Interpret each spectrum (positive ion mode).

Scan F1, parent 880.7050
227.2002 (93, C14H27O2+), 228.2029 (14), 255.2309 (51, C16H31O2+), 256.2342 (11), 283.2620 (62), 284.2657 (13), 311.2939 (100, C20H39O2+), 312.2966 (22), 313.3001 (4), 880.7020 (18, C48H98NO12+ precursor)
ID: Likely CCCCCCCCCCCCCCCCCC(=O)OCCOCCOCCOCCOCCOCCOCCOCCOCCOC(=O)CCCCCCCCCCC or a close isomer (C48H94O12, [M+NH4]+). (p = 0.72). tR 506 s.
Candidates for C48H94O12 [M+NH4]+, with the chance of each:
- CCCCCCCCCCCCCCCCCC(=O)OCCOCCOCCOCCOCCOCCOCCOCCOCCOC(=O)CCCCCCCCCCC: 0.72
- not listed: 0.28

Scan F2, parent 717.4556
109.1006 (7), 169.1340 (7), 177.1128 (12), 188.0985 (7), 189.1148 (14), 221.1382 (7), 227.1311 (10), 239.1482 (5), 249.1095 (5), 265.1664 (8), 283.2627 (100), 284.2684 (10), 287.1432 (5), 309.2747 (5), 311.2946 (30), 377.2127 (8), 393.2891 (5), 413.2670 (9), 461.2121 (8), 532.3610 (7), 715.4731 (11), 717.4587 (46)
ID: Fragments with one fitting formula: 169.1340 C9H17N2O+, 109.1006 C8H13+. tR 495 s.

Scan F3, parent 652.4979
171.1381 (77, C10H19O2+), 172.1411 (9), 227.2006 (100, C14H27O2+), 228.2044 (16), 283.2636 (17), 311.2972 (8)
ID: [M+NH4]+ of C34H66O10; a weak lead is CCCCCCCCCCCC(=O)OCCOCCOCCOCCOCCOCCOCCOC(=O)CCCCCCC or something close to it. (p = 0.65). tR 487 s.
Candidates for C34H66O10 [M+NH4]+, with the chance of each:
- CCCCCCCCCCCC(=O)OCCOCCOCCOCCOCCOCCOCCOC(=O)CCCCCCC: 0.65
- not listed: 0.35

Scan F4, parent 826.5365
87.0435 (8, C4H7O2+), 89.0598 (8), 102.0656 (6), 123.1172 (4, C9H15+), 133.0862 (17), 177.1120 (9), 283.2632 (100), 284.2645 (27), 285.2703 (6), 287.1897 (5), 309.2714 (5), 311.2946 (38, C20H39O2+), 312.2965 (12), 313.2683 (4), 333.1860 (4, C23H25O2+), 377.2148 (9, C18H33O8+), 421.2477 (4), 595.3344 (5, C28H51O13+), 683.3768 (4), 823.5383 (5), 824.3536 (4), 824.5464 (5)
ID: Ion formula probably C44H76NO13+. A better scan would help confirm this. (p = 0.64). tR 493 s.

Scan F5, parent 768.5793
171.1372 (16, C10H19O2+), 199.1687 (92, C12H23O2+), 200.1727 (14), 227.2002 (100, C14H27O2+), 228.2036 (17), 255.2314 (21, C16H31O2+), 256.2343 (4), 283.2632 (5), 768.5787 (9, C40H82NO12+ precursor)
ID: Likely CCCCCCCCCCCC(=O)OCCOCCOCCOCCOCCOCCOCCOCCOCCOC(=O)CCCCCCCCC or a close isomer (C40H78O12, [M+NH4]+). (p = 0.78). tR 506 s.
Candidates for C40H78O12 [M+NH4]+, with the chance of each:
- CCCCCCCCCCCC(=O)OCCOCCOCCOCCOCCOCCOCCOCCOCCOC(=O)CCCCCCCCC: 0.78
- not listed: 0.22

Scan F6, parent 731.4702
107.0866 (6), 109.1074 (4), 133.0861 (6), 149.1246 (4), 175.0991 (4), 177.1101 (6), 211.0968 (5, C11H15O4+), 227.1270 (7, C12H19O4+), 249.1089 (34, C12H18NaO4+), 283.2619 (42), 284.2650 (6), 311.2940 (16, C20H39O2+), 312.2988 (5), 421.2322 (4), 475.2320 (8, C24H36NaO8+), 476.2329 (4), 505.3491 (11), 543.3635 (10, C31H52NaO6+ (loss of C9H16O4)), 544.3709 (4), 545.3730 (4), 728.4952 (4), 731.4687 (100, C40H68NaO10+ precursor)
ID: Ion formula probably C40H68NaO10+. (p = 0.53). tR 502 s.

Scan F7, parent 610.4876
95.0515 (7), 111.0505 (7), 123.1168 (9, C9H15+), 137.1338 (7), 139.0762 (7, C8H11O2+), 155.0752 (8), 171.1406 (11), 177.1137 (12), 183.1020 (14, C10H15O3+), 192.1098 (7), 197.0767 (6), 205.1305 (8), 215.1295 (7), 227.1286 (10, C12H19O4+), 256.2281 (10, C15H30NO2+), 283.2641 (16), 284.2639 (7), 311.2947 (100, C20H39O2+), 312.2958 (26), 425.3405 (16), 461.2734 (7), 607.4515 (7)
ID: [M+NH4]+ of C32H64O9; a weak lead is CCCCCCCCCCCCCCCCCC(=O)OCCOCCOCCOCCOCCOCCOCCO or something close to it. A better scan would help confirm this. (p = 0.52). tR 486 s.
Candidates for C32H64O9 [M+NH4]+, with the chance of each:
- CCCCCCCCCCCCCCCCCC(=O)OCCOCCOCCOCCOCCOCCOCCO: 0.52
- not listed: 0.48

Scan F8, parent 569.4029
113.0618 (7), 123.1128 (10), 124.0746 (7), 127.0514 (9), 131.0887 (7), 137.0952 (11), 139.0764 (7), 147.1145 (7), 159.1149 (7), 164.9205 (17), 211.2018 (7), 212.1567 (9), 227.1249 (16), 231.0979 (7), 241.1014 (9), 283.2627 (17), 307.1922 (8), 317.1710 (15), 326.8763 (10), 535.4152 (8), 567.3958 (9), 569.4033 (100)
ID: Composition C30H58NaO8+; not identified further. Another ion of the same compound would help confirm this. tR 494 s.

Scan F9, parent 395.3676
81.0695 (13, C6H9+), 91.0548 (19, C7H7+), 95.0852 (28, C7H11+), 105.0685 (33), 107.0857 (17, C8H11+), 109.1013 (30, C8H13+), 117.0706 (16, C9H9+), 119.0851 (23, C9H11+), 131.0853 (64, C10H11+), 133.1004 (48, C10H13+), 135.1166 (15, C10H15+), 143.0859 (18, C11H11+), 145.1016 (100, C11H13+), 147.1170 (35, C11H15+), 157.1008 (36, C12H13+), 159.1171 (75, C12H15+), 161.1331 (18, C12H17+), 173.1321 (20, C13H17+), 185.1324 (29, C14H17+), 199.1494 (31, C15H19+ (loss of C14H28)), 213.1648 (15, C16H21+ (loss of C13H26)), 395.3682 (44, C29H47+ precursor)
ID: Ion formula probably C29H47+. (p = 0.88). tR 501 s.
Candidates, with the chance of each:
- Ikshusterol, CCC(CCC(C)C1CCC2C3C(O)C=C4CC(O)CCC4(C)C3CCC12C)C(C)C as [M+H-2H2O]+: 0.19
- Stigmast-4-ene-3,6-diol, CCC(CCC(C)C1CCC2C3CC(O)C4=CC(O)CCC4(C)C3CCC12C)C(C)C as [M+H-2H2O]+: 0.04
- CCC(CCC(C)C1CCC2C3C=CC4=CC=CCC4(C)C3CCC12C)C(C)C as [M+H]+: 0.04
- not listed: 0.73

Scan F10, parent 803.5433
89.0573 (8), 117.0904 (9, C6H13O2+), 123.1137 (8), 124.0812 (10), 131.0679 (9), 133.0848 (12), 177.1123 (14), 188.1040 (8), 233.1179 (11, C14H17O3+), 283.2629 (100), 284.2645 (24), 309.2769 (9), 311.2939 (56, C20H39O2+), 312.2964 (20), 377.2129 (9), 413.2671 (40), 414.2741 (13), 421.2538 (8), 451.3862 (8), 800.4807 (8), 801.5514 (26), 803.5538 (18)
ID: Composition C48H76NaO8+; not identified further. A better scan would help confirm this. (p = 0.96). tR 498 s.

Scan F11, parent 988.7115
133.0847 (13), 171.1378 (95, C10H19O2+), 177.1124 (10, C8H17O4+), 178.1174 (9), 199.1705 (24, C12H23O2+), 227.2012 (27, C14H27O2+), 254.1479 (8), 255.2318 (93, C16H31O2+), 256.2354 (23), 283.2619 (100), 284.2666 (46), 311.2925 (27, C20H39O2+), 325.2759 (9), 413.2676 (27, C26H37O4+), 478.3431 (9), 489.3545 (20), 519.3267 (9, C37H43O2+), 519.3686 (26, C31H51O6+), 521.3738 (9), 523.4052 (9), 663.4817 (8), 988.7064 (38, C50H102NO17+ precursor)
ID: C50H102NO17+; most likely C50H98O17 as [M+NH4]+. No structure assigned. A better scan would help confirm this. (p = 0.70). tR 495 s.
Candidates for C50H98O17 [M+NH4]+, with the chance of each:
- CCCCCCCCCCCC(=O)OCCOCCOCCOCCOCCOCCOCCOCCOCCOCCOCCOCCOCCOCCOC(=O)CCCCCCCCC (in silico): 0.10
- not listed: 0.90

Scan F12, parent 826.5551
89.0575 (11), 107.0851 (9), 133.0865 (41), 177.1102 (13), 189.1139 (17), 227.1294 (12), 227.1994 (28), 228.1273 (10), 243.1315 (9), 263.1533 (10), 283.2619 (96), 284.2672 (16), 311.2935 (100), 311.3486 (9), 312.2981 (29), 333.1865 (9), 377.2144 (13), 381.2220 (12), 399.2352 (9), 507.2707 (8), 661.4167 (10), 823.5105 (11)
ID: Fragments with one fitting formula: 133.0865 C6H13O3+, 107.0851 C8H11+. Commonly read as 133.0865 (polyethylene glycol unit), though other structures fit. tR 504 s.

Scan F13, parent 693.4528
109.1008 (3, C8H13+), 125.0955 (3, C8H13O+), 133.0862 (3), 190.1148 (4), 211.0953 (8), 227.1279 (6, C12H19O4+), 228.1317 (2), 239.2352 (3), 283.2624 (26), 284.2666 (3), 309.2788 (3, C20H37O2+), 311.2939 (11, C20H39O2+), 312.2979 (2), 437.2138 (11, C21H34NaO8+), 438.2186 (3), 483.3720 (3), 484.3609 (3), 505.3486 (23, C28H50NaO6+ (loss of C9H16O4)), 506.3495 (7), 655.4575 (2), 691.4624 (4), 693.4533 (100, C37H66NaO10+ precursor)
ID: Ion formula probably C37H66NaO10+. tR 489 s.

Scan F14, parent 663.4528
125.0993 (9), 133.0883 (12), 189.1119 (8), 283.1717 (8), 283.2612 (69), 284.2679 (15), 309.2772 (20), 311.2935 (31), 405.2222 (10), 439.2021 (27, C26H32O4P+), 440.2090 (21, C26H33O4P+•), 483.3625 (9), 495.2645 (100, C30H40O4P+ (loss of C12H24)), 496.2650 (28), 497.2699 (9), 551.3267 (73, C34H48O4P+ (loss of C8H16)), 552.3322 (29), 599.4293 (14), 607.3885 (13, C38H56O4P+ (loss of C4H8)), 608.3976 (22, C38H57O4P+•), 661.4614 (13), 663.4484 (43, C42H64O4P+ precursor)
ID: Tentatively Tris(2,4-di-tert-butylphenyl)phosphate, CC(C)(C)c1ccc(OP(=O)(Oc2ccc(C(C)(C)C)cc2C(C)(C)C)Oc2ccc(C(C)(C)C)cc2C(C)(C)C)c(C(C)(C)C)c1 (C42H63O4P, [M+H]+). (p = 0.53). tR 495 s.
Candidates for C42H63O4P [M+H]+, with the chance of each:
- Tris(2,4-di-tert-butylphenyl)phosphate, CC(C)(C)c1ccc(OP(=O)(Oc2ccc(C(C)(C)C)cc2C(C)(C)C)Oc2ccc(C(C)(C)C)cc2C(C)(C)C)c(C(C)(C)C)c1: 0.53
- tris(3,5-ditert-butylphenyl) phosphate, CC(C)(C)c1cc(OP(=O)(Oc2cc(C(C)(C)C)cc(C(C)(C)C)c2)Oc2cc(C(C)(C)C)cc(C(C)(C)C)c2)cc(C(C)(C)C)c1: 0.13
- tris(2,5-ditert-butylphenyl) phosphate, CC(C)(C)c1ccc(C(C)(C)C)c(OP(=O)(Oc2cc(C(C)(C)C)ccc2C(C)(C)C)Oc2cc(C(C)(C)C)ccc2C(C)(C)C)c1: 0.04
- not listed: 0.30

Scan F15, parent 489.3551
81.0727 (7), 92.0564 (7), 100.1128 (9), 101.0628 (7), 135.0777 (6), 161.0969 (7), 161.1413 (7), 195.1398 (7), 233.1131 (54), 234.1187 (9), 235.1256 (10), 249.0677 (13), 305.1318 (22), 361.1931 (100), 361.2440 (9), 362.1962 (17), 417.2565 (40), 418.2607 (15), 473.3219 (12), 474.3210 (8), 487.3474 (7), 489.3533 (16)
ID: Ion formula probably C28H50NaO5+. Some main peaks are unassigned, so the spectrum may be mixed. tR 497 s.

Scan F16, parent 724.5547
199.1689 (96, C12H23O2+), 200.1720 (13), 227.2003 (100, C14H27O2+), 228.2036 (18), 283.2620 (5), 724.5562 (4, C38H78NO11+ precursor)
ID: Likely CCCCCCCCCCCC(=O)OCCOCCOCCOCCOCCOCCOCCOCCOC(=O)CCCCCCCCC or a close isomer (C38H74O11, [M+NH4]+). Class: Glycerolipids. (p = 0.72). tR 507 s.
Candidates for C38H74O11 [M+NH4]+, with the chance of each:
- CCCCCCCCCCCC(=O)OCCOCCOCCOCCOCCOCCOCCOCCOC(=O)CCCCCCCCC: 0.72
- not listed: 0.28

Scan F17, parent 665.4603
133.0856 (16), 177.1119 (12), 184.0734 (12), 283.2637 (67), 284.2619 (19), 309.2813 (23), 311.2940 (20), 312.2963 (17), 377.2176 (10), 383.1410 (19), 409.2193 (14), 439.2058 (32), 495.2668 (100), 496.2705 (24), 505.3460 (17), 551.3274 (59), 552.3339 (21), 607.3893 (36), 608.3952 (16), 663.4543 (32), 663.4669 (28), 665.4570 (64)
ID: Composition C36H66NaO9+; not identified further. A better scan would help confirm this. Some main peaks are unassigned, so the spectrum may be mixed. tR 493 s.

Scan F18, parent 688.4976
125.0970 (14, C8H13O+), 133.0843 (9), 171.1018 (20, C9H15O3+), 177.1146 (7), 189.1115 (31, C9H17O4+), 227.1280 (100, C12H19O4+), 228.1303 (15), 239.2381 (11, C16H31O+), 245.1378 (10, C12H21O5+), 283.2632 (63), 284.2654 (10), 311.2928 (17, C20H39O2+), 333.1654 (7), 397.2210 (50), 398.2225 (16), 415.2312 (36, C21H35O8+), 416.2369 (10), 483.3652 (41, C28H51O6+), 484.3707 (16), 653.4625 (20, C37H65O9+ (loss of H2O + NH3)), 685.4327 (24), 686.4374 (18)
ID: Ion formula probably C37H70NO10+. tR 490 s.

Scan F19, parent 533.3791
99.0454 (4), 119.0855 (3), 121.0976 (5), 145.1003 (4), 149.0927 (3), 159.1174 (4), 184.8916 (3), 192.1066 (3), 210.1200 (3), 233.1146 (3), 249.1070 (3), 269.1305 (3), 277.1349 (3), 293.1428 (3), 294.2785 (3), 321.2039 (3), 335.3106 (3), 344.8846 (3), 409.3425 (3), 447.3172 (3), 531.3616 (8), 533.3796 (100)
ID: Ion formula probably C30H54NaO6+. Another ion of the same compound would help confirm this. tR 506 s.

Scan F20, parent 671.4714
97.1004 (19, C7H13+), 107.0848 (10, C8H11+), 125.0950 (39, C8H13O+), 171.0996 (21), 189.1107 (55), 190.1168 (10), 227.1275 (100, C12H19O4+), 228.1313 (12), 239.2359 (11, C16H31O+), 245.1394 (10, C12H21O5+), 283.2632 (54), 284.2686 (16), 311.2941 (19, C20H39O2+), 377.2141 (11), 397.2210 (57, C21H33O7+), 398.2241 (30), 415.2302 (39, C21H35O8+), 416.2340 (12), 483.3654 (43, C28H51O6+ (loss of C9H16O4)), 484.3711 (27), 653.4559 (26), 669.4315 (13)
ID: Ion formula probably C37H67O10+. tR 489 s.

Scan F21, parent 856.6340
199.1698 (89, C12H23O2+), 200.1716 (10), 227.2006 (100, C14H27O2+), 228.2038 (16), 283.2631 (8), 311.2957 (8, C20H39O2+), 856.6343 (12, C44H90NO14+ precursor)
ID: Likely CCCCCCCCCCCC(=O)OCCOCCOCCOCCOCCOCCOCCOCCOCCOCCOCCOC(=O)CCCCCCCCC or a close isomer (C44H86O14, [M+NH4]+). (p = 0.76). tR 500 s.
Candidates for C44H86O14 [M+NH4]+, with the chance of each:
- CCCCCCCCCCCC(=O)OCCOCCOCCOCCOCCOCCOCCOCCOCCOCCOCCOC(=O)CCCCCCCCC: 0.76
- not listed: 0.24

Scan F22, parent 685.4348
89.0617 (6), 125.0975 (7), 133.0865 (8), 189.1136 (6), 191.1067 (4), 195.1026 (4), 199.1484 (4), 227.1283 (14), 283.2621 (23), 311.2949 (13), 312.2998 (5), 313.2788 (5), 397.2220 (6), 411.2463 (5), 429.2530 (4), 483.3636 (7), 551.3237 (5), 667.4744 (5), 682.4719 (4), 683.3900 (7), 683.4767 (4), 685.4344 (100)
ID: Fragments with one fitting formula: 133.0865 C6H13O3+. Commonly read as 133.0865 (polyethylene glycol unit), though other structures fit. tR 500 s.

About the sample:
Sample origin: Homo sapiens
Acquired on: maXis
Sample metadata: side: Right; clinical group: transplant recipients, chronic illness; time: lab visit; material: face skin swab; extract: methanol 100%; method: reverse phase C18, ESI positive, maXis Impact HD; treatment: immunosuppressant therapy after organ transplant
Project: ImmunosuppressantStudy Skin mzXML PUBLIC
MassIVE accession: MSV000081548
